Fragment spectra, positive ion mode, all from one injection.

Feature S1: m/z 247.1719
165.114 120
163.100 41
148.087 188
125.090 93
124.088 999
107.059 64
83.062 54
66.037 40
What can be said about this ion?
Ion formula probably C16H23O2+. Confidence 0.54. Eluted at 714 s.

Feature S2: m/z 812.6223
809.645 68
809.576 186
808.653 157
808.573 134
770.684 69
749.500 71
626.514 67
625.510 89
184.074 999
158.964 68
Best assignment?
Probably PC 38:3, C46H86NO8P, as [M+H]+. Confidence 0.73. Eluted at 708 s.
Annotated peaks: 626.514 C33H73NO7P+

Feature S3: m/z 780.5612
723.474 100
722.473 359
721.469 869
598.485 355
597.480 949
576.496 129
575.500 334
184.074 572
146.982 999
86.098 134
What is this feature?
Likely formula C42H80NO8P ([M+Na]+, ion C42H80NNaO8P+). Likely class: Glycerophospholipids. Confidence 0.73. Eluted at 717 s.
Annotated peaks: 721.469 C39H71NaO8P+

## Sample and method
Species: Homo sapiens
MS platform: maXis
Preparation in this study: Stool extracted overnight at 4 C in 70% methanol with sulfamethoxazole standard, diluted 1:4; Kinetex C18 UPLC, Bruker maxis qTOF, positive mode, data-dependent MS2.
Run details: material: blood serum; clinical group: inflammatory bowel disease
Study: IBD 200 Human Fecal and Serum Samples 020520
